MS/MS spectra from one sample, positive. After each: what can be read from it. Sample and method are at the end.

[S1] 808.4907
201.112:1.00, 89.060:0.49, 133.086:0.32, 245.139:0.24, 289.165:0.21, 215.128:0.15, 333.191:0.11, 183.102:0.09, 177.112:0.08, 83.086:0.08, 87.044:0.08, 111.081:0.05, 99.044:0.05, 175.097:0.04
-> C36H74NO18+; most likely C36H70O18 as [M+NH4]+. No structure assigned. Retention 6.6 min.
Assigned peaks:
- m/z 333.191 C16H29O7+
- m/z 289.165 C14H25O6+
- m/z 245.139 C12H21O5+
- m/z 215.128 C11H19O4+
- m/z 201.112 C10H17O4+
- m/z 183.102 C10H15O3+
- m/z 175.097 C8H15O4+
- m/z 111.081 C7H11O+
- m/z 99.044 C5H7O2+
- m/z 89.060 C4H9O2+
- m/z 87.044 C4H7O2+
- m/z 83.086 C6H11+
Possible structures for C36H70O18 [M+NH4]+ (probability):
- O=C(O)CCCCCCC(=O)OCCOCCOCCOCCOCCOCCOCCOCCOCCOCCOCCOCCOCCOCCO (in silico) 0.15
- O=C(CCCCCCC(=O)OCCOCCOCCOCCOCCOCCOCCO)OCCOCCOCCOCCOCCOCCOCCO (in silico) 0.05
- none of these 0.80

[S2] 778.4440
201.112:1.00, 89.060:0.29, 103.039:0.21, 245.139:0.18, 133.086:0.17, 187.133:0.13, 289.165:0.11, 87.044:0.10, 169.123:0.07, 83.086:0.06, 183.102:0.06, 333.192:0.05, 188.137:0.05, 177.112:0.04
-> C34H68NO18+; most likely C17H32O9 as [2M+NH4]+. No structure assigned. This ion alone may not settle the call. Retention 6.6 min.
Assigned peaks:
- m/z 333.192 C16H29O7+
- m/z 289.165 C14H25O6+
- m/z 245.139 C12H21O5+
- m/z 201.112 C10H17O4+
- m/z 187.133 C10H19O3+
- m/z 183.102 C10H15O3+
- m/z 169.123 C10H17O2+
- m/z 103.039 C4H7O3+
- m/z 89.060 C4H9O2+
- m/z 87.044 C4H7O2+
- m/z 83.086 C6H11+

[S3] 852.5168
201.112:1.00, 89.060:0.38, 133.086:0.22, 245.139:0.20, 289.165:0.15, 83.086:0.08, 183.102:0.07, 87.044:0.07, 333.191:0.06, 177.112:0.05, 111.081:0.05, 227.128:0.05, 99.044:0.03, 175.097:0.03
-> C38H78NO19+; most likely C38H74O19 as [M+NH4]+. No structure assigned. Retention 6.7 min.
Assigned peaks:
- m/z 333.191 C16H29O7+
- m/z 289.165 C14H25O6+
- m/z 245.139 C12H21O5+
- m/z 227.128 C12H19O4+
- m/z 201.112 C10H17O4+
- m/z 183.102 C10H15O3+
- m/z 111.081 C7H11O+
- m/z 89.060 C4H9O2+
- m/z 87.044 C4H7O2+
- m/z 83.086 C6H11+
Possible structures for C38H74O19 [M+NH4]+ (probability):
- O=C(O)CCCCCCC(=O)OCCOCCOCCOCCOCCOCCOCCOCCOCCOCCOCCOCCOCCOCCOCCO (in silico) 0.16
- none of these 0.84

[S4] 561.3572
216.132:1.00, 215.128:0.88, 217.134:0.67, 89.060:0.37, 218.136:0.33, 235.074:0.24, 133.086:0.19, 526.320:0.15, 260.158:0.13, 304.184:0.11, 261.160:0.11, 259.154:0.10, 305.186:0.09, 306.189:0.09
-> Precursor loses H2O + NH3 to 526.320. Low-mass fragments fit 89.060 C4H9O2+. Retention 6.7 min.

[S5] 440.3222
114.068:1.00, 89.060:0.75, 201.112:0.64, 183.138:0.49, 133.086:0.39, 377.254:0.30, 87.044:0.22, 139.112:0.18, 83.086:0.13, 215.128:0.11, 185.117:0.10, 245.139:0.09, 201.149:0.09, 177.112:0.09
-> C21H46NO8+; most likely C21H42O8 as [M+NH4]+. No structure assigned. Retention 6.7 min.
Assigned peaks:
- m/z 377.254 C19H37O7+
- m/z 215.128 C11H19O4+
- m/z 201.149 C11H21O3+
- m/z 201.112 C10H17O4+
- m/z 185.117 C10H17O3+
- m/z 183.138 C11H19O2+
- m/z 139.112 C9H15O+
- m/z 89.060 C4H9O2+
- m/z 87.044 C4H7O2+
- m/z 83.086 C6H11+

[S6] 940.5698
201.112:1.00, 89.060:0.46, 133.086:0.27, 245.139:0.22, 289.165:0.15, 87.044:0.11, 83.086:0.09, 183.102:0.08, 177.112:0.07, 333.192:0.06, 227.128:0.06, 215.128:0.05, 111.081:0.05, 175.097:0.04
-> Low-mass fragments fit 89.060 C4H9O2+, 87.044 C4H7O2+, 83.086 C6H11+. Retention 6.8 min.

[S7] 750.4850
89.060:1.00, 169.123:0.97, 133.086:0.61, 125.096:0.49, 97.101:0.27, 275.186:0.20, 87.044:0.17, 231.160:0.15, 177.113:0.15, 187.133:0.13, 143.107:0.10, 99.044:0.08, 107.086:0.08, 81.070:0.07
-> C34H72NO16+; most likely C34H68O16 as [M+NH4]+. No structure assigned. Retention 6.8 min.
Assigned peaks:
- m/z 275.186 C14H27O5+
- m/z 231.160 C12H23O4+
- m/z 187.133 C10H19O3+
- m/z 169.123 C10H17O2+
- m/z 143.107 C8H15O2+
- m/z 125.096 C8H13O+
- m/z 107.086 C8H11+
- m/z 99.044 C5H7O2+
- m/z 97.101 C7H13+
- m/z 89.060 C4H9O2+
- m/z 87.044 C4H7O2+
- m/z 81.070 C6H9+

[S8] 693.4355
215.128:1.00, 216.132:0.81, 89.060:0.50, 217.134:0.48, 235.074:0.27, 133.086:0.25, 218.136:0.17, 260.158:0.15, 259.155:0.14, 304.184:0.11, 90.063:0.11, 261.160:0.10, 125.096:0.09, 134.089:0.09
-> Low-mass fragments fit 125.096 C8H13O+, 89.060 C4H9O2+. Retention 6.9 min.

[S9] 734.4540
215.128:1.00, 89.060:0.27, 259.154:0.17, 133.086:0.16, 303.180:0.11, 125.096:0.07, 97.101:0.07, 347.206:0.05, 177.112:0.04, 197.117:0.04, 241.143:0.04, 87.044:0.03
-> C33H68NO16+; most likely C33H64O16 as [M+NH4]+. No structure assigned. Retention 6.9 min.
Assigned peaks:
- m/z 347.206 C17H31O7+
- m/z 303.180 C15H27O6+
- m/z 259.154 C13H23O5+
- m/z 215.128 C11H19O4+
- m/z 125.096 C8H13O+
- m/z 97.101 C7H13+
- m/z 89.060 C4H9O2+

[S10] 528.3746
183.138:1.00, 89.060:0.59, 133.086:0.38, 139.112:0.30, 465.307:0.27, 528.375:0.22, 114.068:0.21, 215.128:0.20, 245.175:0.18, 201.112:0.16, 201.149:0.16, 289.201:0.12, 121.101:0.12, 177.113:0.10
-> C25H54NO10+; most likely C25H50O10 as [M+NH4]+. No structure assigned. Retention 6.9 min.
Assigned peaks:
- m/z 528.375 C25H54NO10+ (precursor)
- m/z 465.307 C23H45O9+
- m/z 289.201 C15H29O5+
- m/z 245.175 C13H25O4+
- m/z 215.128 C11H19O4+
- m/z 201.149 C11H21O3+
- m/z 201.112 C10H17O4+
- m/z 183.138 C11H19O2+
- m/z 139.112 C9H15O+
- m/z 121.101 C9H13+
- m/z 89.060 C4H9O2+

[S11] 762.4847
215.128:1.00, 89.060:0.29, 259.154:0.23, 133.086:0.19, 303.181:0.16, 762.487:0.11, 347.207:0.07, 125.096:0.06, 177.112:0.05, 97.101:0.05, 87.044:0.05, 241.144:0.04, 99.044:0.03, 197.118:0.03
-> C35H72NO16+; most likely C35H68O16 as [M+NH4]+. No structure assigned. Retention 7.0 min.
Assigned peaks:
- m/z 762.487 C35H72NO16+ (precursor)
- m/z 347.207 C17H31O7+
- m/z 303.181 C15H27O6+
- m/z 259.154 C13H23O5+
- m/z 215.128 C11H19O4+
- m/z 125.096 C8H13O+
- m/z 97.101 C7H13+
- m/z 89.060 C4H9O2+
- m/z 87.044 C4H7O2+

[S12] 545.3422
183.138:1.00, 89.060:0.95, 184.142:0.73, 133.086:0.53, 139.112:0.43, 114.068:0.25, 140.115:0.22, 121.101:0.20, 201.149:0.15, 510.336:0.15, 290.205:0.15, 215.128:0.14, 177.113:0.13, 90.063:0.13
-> Low-mass fragments fit 139.112 C9H15O+, 121.101 C9H13+, 89.060 C4H9O2+. Retention 7.0 min.

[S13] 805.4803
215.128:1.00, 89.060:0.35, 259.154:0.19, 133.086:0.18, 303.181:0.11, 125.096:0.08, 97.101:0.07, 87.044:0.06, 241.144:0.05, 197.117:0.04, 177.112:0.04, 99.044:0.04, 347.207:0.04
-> Ion formula probably C37H73O18+. Retention 7.1 min.
Assigned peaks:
- m/z 303.181 C15H27O6+
- m/z 259.154 C13H23O5+
- m/z 241.144 C13H21O4+
- m/z 215.128 C11H19O4+
- m/z 197.117 C11H17O3+
- m/z 125.096 C8H13O+
- m/z 97.101 C7H13+
- m/z 89.060 C4H9O2+
- m/z 87.044 C4H7O2+

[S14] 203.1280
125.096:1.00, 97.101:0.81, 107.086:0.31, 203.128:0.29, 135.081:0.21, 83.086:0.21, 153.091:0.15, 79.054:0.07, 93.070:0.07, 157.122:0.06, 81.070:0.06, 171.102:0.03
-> Tentatively COC(=O)CCCCCCCC(=O)O or a related isomer (C10H18O4, [M+H]+). Retention 7.1 min.
Assigned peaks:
- m/z 203.128 C10H19O4+ (precursor)
- m/z 157.122 C9H17O2+
- m/z 153.091 C9H13O2+
- m/z 135.081 C9H11O+
- m/z 125.096 C8H13O+
- m/z 107.086 C8H11+
- m/z 97.101 C7H13+
- m/z 93.070 C7H9+
- m/z 83.086 C6H11+
- m/z 81.070 C6H9+
- m/z 79.054 C6H7+
Possible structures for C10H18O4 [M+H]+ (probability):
- COC(=O)CCCCCCCC(=O)O 0.39
- Sebacic acid, O=C(O)CCCCCCCCC(=O)O 0.09
- none of these 0.52

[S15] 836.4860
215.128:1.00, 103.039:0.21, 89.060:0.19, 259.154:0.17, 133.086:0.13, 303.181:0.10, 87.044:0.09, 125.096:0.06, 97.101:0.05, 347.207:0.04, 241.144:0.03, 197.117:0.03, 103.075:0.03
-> C37H74NO19+; most likely C37H70O19 as [M+NH4]+. No structure assigned. Retention 7.2 min.
Assigned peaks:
- m/z 347.207 C17H31O7+
- m/z 303.181 C15H27O6+
- m/z 259.154 C13H23O5+
- m/z 215.128 C11H19O4+
- m/z 125.096 C8H13O+
- m/z 103.039 C4H7O3+
- m/z 97.101 C7H13+
- m/z 89.060 C4H9O2+
- m/z 87.044 C4H7O2+
Possible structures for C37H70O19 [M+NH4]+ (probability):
- O=C(O)CCCCCCCC(=O)OCCOCCOCCOCCOCCOCCOCCOCCOCCOCCOCCOCCOCCOCC(=O)O (in silico) 0.16
- none of these 0.84

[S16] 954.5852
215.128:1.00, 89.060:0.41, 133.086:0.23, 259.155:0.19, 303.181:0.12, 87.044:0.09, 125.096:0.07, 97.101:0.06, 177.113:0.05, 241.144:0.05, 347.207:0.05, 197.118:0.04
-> Low-mass fragments fit 125.096 C8H13O+, 97.101 C7H13+, 89.060 C4H9O2+, 87.044 C4H7O2+. Retention 7.2 min.

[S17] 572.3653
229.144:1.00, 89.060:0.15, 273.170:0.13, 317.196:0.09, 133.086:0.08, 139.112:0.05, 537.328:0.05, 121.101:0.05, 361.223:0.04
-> [M+NH4]+ of C26H50O12; best candidate, uncertain: O=C(CCCCCCCCC(=O)OCCOCCOCCOCCO)OCCOCCOCCOCCO. Retention 7.2 min.
Assigned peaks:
- m/z 537.328 C26H49O11+
- m/z 273.170 C14H25O5+
- m/z 229.144 C12H21O4+
- m/z 139.112 C9H15O+
- m/z 121.101 C9H13+
- m/z 89.060 C4H9O2+
Possible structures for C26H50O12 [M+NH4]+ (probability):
- O=C(CCCCCCCCC(=O)OCCOCCOCCOCCO)OCCOCCOCCOCCO 0.67
- none of these 0.33

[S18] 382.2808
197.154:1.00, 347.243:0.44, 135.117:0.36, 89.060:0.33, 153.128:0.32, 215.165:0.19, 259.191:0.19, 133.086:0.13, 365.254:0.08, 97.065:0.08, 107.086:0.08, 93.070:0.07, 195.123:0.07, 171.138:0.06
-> Tentatively O=C(CCCCCCCCCO)OCCOCCOCCOCCO or a related isomer (C18H36O7, [M+NH4]+). Retention 7.3 min.
Assigned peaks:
- m/z 365.254 C18H37O7+
- m/z 347.243 C18H35O6+
- m/z 197.154 C12H21O2+
- m/z 195.123 C8H19O5+
- m/z 171.138 C10H19O2+
- m/z 153.128 C10H17O+
- m/z 135.117 C10H15+
- m/z 107.086 C8H11+
- m/z 97.065 C6H9O+
- m/z 93.070 C7H9+
- m/z 89.060 C4H9O2+
Possible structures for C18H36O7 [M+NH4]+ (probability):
- O=C(CCCCCCCCCO)OCCOCCOCCOCCO 0.37
- none of these 0.63

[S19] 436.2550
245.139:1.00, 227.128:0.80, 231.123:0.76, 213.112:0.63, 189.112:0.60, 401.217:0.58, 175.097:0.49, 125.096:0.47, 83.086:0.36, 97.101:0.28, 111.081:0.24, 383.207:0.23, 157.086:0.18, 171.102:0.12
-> Ion formula probably C20H38NO9+. Retention 7.3 min.
Assigned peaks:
- m/z 401.217 C20H33O8+
- m/z 383.207 C20H31O7+
- m/z 245.139 C12H21O5+
- m/z 231.123 C11H19O5+
- m/z 227.128 C12H19O4+
- m/z 213.112 C11H17O4+
- m/z 189.112 C9H17O4+
- m/z 175.097 C8H15O4+
- m/z 171.102 C9H15O3+
- m/z 157.086 C8H13O3+
- m/z 125.096 C8H13O+
- m/z 111.081 C7H11O+
- m/z 97.101 C7H13+
- m/z 83.086 C6H11+

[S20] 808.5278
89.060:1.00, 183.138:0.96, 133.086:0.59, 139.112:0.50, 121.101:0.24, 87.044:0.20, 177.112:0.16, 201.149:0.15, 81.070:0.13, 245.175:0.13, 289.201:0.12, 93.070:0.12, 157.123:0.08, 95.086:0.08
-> C37H78NO17+; most likely C37H74O17 as [M+NH4]+. No structure assigned. Retention 7.4 min.
Assigned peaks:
- m/z 289.201 C15H29O5+
- m/z 245.175 C13H25O4+
- m/z 201.149 C11H21O3+
- m/z 183.138 C11H19O2+
- m/z 157.123 C9H17O2+
- m/z 139.112 C9H15O+
- m/z 121.101 C9H13+
- m/z 95.086 C7H11+
- m/z 93.070 C7H9+
- m/z 89.060 C4H9O2+
- m/z 87.044 C4H7O2+
- m/z 81.070 C6H9+

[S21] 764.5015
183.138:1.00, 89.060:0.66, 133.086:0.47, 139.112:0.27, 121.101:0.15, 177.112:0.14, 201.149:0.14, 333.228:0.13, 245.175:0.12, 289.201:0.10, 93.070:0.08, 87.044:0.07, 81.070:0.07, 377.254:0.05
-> C35H74NO16+; most likely C35H70O16 as [M+NH4]+. No structure assigned. Retention 7.4 min.
Assigned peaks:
- m/z 377.254 C19H37O7+
- m/z 333.228 C17H33O6+
- m/z 289.201 C15H29O5+
- m/z 245.175 C13H25O4+
- m/z 201.149 C11H21O3+
- m/z 183.138 C11H19O2+
- m/z 139.112 C9H15O+
- m/z 121.101 C9H13+
- m/z 93.070 C7H9+
- m/z 89.060 C4H9O2+
- m/z 87.044 C4H7O2+
- m/z 81.070 C6H9+

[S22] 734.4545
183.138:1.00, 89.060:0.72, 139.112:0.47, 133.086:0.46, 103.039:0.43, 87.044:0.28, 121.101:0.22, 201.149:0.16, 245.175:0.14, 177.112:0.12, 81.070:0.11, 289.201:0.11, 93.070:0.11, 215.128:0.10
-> Ion formula probably C33H68NO16+. This ion alone may not settle the call. Retention 7.4 min.
Assigned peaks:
- m/z 289.201 C15H29O5+
- m/z 245.175 C13H25O4+
- m/z 215.128 C11H19O4+
- m/z 201.149 C11H21O3+
- m/z 183.138 C11H19O2+
- m/z 139.112 C9H15O+
- m/z 121.101 C9H13+
- m/z 103.039 C4H7O3+
- m/z 93.070 C7H9+
- m/z 89.060 C4H9O2+
- m/z 87.044 C4H7O2+
- m/z 81.070 C6H9+

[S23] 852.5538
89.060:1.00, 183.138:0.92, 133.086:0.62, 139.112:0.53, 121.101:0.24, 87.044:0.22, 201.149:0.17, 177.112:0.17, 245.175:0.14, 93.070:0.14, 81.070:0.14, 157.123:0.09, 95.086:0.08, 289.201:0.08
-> Low-mass fragments fit 157.123 C9H17O2+, 139.112 C9H15O+, 121.101 C9H13+, 95.086 C7H11+, 93.070 C7H9+, 89.060 C4H9O2+, 87.044 C4H7O2+, 81.070 C6H9+. Retention 7.4 min.

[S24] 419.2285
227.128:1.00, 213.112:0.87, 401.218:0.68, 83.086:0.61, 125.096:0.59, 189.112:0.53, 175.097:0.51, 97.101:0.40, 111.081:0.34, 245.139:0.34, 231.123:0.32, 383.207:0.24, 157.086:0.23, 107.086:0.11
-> Ion formula probably C20H35O9+. Retention 7.5 min.
Assigned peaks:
- m/z 401.218 C20H33O8+
- m/z 383.207 C20H31O7+
- m/z 245.139 C12H21O5+
- m/z 231.123 C11H19O5+
- m/z 227.128 C12H19O4+
- m/z 213.112 C11H17O4+
- m/z 189.112 C9H17O4+
- m/z 175.097 C8H15O4+
- m/z 157.086 C8H13O3+
- m/z 125.096 C8H13O+
- m/z 111.081 C7H11O+
- m/z 107.086 C8H11+
- m/z 97.101 C7H13+
- m/z 83.086 C6H11+

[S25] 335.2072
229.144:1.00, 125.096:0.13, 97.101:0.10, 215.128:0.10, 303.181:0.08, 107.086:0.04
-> Tentatively O=C(O)CCCCCCCCC(=O)OCCOCCOCCO or a related isomer (C16H30O7, [M+H]+). Retention 7.5 min.
Assigned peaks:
- m/z 303.181 C15H27O6+
- m/z 229.144 C12H21O4+
- m/z 215.128 C11H19O4+
- m/z 125.096 C8H13O+
- m/z 97.101 C7H13+
Possible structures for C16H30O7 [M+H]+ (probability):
- O=C(O)CCCCCCCCC(=O)OCCOCCOCCO 0.37
- COC(=O)CCCCCCCC(=O)OCCOCCOCCO (in silico) 0.06
- none of these 0.57

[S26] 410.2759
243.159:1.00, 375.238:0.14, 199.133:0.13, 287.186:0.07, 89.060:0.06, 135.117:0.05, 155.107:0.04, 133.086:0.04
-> C19H40NO8+; most likely C19H36O8 as [M+NH4]+. No structure assigned. Some main peaks are unassigned, so the spectrum may be mixed. Retention 7.6 min.

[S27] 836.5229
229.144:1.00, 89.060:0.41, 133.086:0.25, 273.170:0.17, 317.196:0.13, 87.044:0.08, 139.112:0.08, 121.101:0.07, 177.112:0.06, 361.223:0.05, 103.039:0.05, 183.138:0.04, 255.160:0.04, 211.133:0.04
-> C38H78NO18+; most likely C38H74O18 as [M+NH4]+. No structure assigned. Retention 7.6 min.
Assigned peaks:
- m/z 361.223 C18H33O7+
- m/z 317.196 C16H29O6+
- m/z 273.170 C14H25O5+
- m/z 229.144 C12H21O4+
- m/z 183.138 C11H19O2+
- m/z 139.112 C9H15O+
- m/z 121.101 C9H13+
- m/z 103.039 C4H7O3+
- m/z 89.060 C4H9O2+
- m/z 87.044 C4H7O2+
Possible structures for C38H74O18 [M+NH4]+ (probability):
- O=C(O)CCCCCCCCC(=O)OCCOCCOCCOCCOCCOCCOCCOCCOCCOCCOCCOCCOCCOCCO (in silico) 0.09
- O=C(CCCCCCCCC(=O)OCCOCCOCCOCCOCCOCCOCCO)OCCOCCOCCOCCOCCOCCOCCO (in silico) 0.04
- none of these 0.87

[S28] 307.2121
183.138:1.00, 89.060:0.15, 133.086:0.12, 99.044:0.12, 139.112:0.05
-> C15H31O6+; most likely C15H30O6 as [M+H]+. No structure assigned. Some main peaks are unassigned, so the spectrum may be mixed. Retention 7.6 min.

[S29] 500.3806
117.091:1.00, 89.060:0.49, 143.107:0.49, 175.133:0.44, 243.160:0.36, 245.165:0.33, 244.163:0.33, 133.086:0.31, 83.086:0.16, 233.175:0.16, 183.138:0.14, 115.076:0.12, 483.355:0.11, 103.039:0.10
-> Likely PPG (8), CC(O)COC(C)COC(C)COC(C)COC(C)COC(C)COC(C)COC(C)CO or a close isomer (C24H50O9, [M+NH4]+). Likely class: Organooxygen compounds. Retention 7.7 min.
Assigned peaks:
- m/z 243.160 C13H23O4+
- m/z 233.175 C12H25O4+
- m/z 183.138 C11H19O2+
- m/z 175.133 C9H19O3+
- m/z 143.107 C8H15O2+
- m/z 117.091 C6H13O2+
- m/z 115.076 C6H11O2+
- m/z 103.039 C4H7O3+
- m/z 89.060 C4H9O2+
- m/z 83.086 C6H11+
Possible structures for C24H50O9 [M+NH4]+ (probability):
- PPG (8), CC(O)COC(C)COC(C)COC(C)COC(C)COC(C)COC(C)COC(C)CO 0.39
- CC(O)COC(C)COC(C)COC(C)COCC(C)OCC(C)OCC(C)OCC(C)O 0.11
- OCCCOCCCOCCCOCCCOCCCOCCCOCCCOCCCO 0.07
- none of these 0.43

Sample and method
Source given for the study: environmental samples
MS platform: Q Exactive
Material: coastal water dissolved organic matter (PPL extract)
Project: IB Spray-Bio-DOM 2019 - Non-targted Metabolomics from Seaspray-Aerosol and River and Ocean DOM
